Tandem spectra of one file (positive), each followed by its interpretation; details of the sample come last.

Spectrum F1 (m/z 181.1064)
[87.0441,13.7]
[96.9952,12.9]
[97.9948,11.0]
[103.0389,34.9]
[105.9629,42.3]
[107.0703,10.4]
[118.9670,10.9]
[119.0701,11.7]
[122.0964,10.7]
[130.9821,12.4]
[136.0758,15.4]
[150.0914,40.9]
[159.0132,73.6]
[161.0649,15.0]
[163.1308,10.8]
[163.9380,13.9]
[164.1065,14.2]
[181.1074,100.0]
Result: Fragments with one fitting formula: 119.0701 C5H11O3+, 107.0703 C4H11O3+. RT 0.6 min.

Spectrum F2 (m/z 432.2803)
[87.0442,5.0] <C4H7O2+>
[89.0597,100.0] <C4H9O2+>
[90.0632,4.8]
[107.0706,1.5]
[124.8974,4.9]
[126.8951,6.3]
[131.0704,1.3]
[133.0859,69.6] <C6H13O3+>
[134.0894,6.5]
[177.1122,20.4] <C8H17O4+>
[178.1164,1.2]
[222.7863,1.1]
[283.1748,1.6]
[327.2007,2.8]
[371.2290,1.4]
[415.2539,17.0] <C18H39O10+ loss of NH3>
[416.2582,5.3]
Result: [M+NH4]+ of C18H38O10, probably Nonaethylene glycol, OCCOCCOCCOCCOCCOCCOCCOCCOCCO. Class: Organooxygen compounds. Confidence 0.87. RT 0.7 min.
Structure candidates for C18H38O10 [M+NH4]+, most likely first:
  Nonaethylene glycol, OCCOCCOCCOCCOCCOCCOCCOCCOCCO (0.87)
  none of these (0.13)

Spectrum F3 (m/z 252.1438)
[86.0965,1.5] <C5H12N+ loss of C5H10O6>
[87.0443,6.5] <C4H7O2+ loss of C6H15NO4>
[89.0597,13.1] <C4H9O2+ loss of C6H13NO4>
[103.0390,17.7] <C4H7O3+ loss of C6H15NO3>
[120.8781,1.6]
[121.0861,4.2] <C5H13O3+ loss of C5H9NO3>
[131.0703,4.6] <C6H11O3+ loss of C4H11NO3>
[133.0862,6.8] <C6H13O3+ loss of C4H9NO3>
[139.0418,2.2]
[151.0242,7.3] <C4H7O6+ loss of C6H15N>
[169.0348,33.2]
[170.0346,4.8]
[171.0143,2.8]
[197.9259,1.8]
[207.1235,3.3] <C9H19O5+ loss of CH3NO>
[220.1364,9.0]
[221.1388,1.7]
[252.1444,100.0] <C10H22NO6+ precursor>
Result: Ion C10H22NO6+, likely [M]+ of C10H22NO6; structure open. A better scan would help confirm this. Confidence 0.74. RT 0.7 min.
Structure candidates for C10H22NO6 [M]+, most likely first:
  C[N+](C)(C)CCOC(=O)C(O)C(O)C(O)CO (in silico) (0.14)
  none of these (0.86)

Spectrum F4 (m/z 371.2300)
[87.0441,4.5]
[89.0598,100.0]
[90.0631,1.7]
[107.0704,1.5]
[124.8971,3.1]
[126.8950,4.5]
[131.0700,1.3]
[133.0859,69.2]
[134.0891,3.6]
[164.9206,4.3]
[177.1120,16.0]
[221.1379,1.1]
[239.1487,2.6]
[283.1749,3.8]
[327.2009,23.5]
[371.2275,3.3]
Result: Fragments with one fitting formula: 133.0859 C6H13O3+, 89.0598 C4H9O2+. RT 0.7 min.

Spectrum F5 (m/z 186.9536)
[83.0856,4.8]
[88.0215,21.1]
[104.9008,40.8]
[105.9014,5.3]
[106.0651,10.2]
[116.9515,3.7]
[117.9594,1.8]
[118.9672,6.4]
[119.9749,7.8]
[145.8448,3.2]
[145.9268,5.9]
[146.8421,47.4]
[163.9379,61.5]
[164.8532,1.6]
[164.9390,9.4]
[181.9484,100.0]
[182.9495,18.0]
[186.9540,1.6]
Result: Likely inorganic or metal-containing ion. Confidence 0.80. RT 0.7 min.

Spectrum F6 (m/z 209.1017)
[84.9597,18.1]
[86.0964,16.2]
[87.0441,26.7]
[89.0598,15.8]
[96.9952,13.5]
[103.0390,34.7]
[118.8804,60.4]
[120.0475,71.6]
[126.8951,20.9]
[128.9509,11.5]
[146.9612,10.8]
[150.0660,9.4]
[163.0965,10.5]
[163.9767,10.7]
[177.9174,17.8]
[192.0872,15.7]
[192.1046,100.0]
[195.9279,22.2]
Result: Neutral losses: CH2O2 to 163.0965. Fragments with one fitting formula: 103.0390 C4H7O3+, 89.0598 C4H9O2+, 87.0441 C4H7O2+, 86.0964 C5H12N+. RT 0.7 min.

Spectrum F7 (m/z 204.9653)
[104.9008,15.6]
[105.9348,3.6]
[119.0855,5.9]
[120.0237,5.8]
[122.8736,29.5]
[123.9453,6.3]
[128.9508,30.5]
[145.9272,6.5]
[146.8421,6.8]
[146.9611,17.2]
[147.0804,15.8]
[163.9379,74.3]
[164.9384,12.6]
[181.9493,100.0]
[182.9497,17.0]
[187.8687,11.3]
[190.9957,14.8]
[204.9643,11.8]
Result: Likely inorganic or metal-containing ion. Confidence 0.65. RT 0.7 min.

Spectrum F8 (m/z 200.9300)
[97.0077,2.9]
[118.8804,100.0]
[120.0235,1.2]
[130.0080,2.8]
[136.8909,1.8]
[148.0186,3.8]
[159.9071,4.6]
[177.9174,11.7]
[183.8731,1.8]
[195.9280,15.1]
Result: Likely inorganic or metal-containing ion. Confidence 0.80. RT 0.7 min.

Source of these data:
Instrument: Q Exactive
Method: positive mode
Run type: blank
Study: Marine DOM Hawaii K-Bay Survey
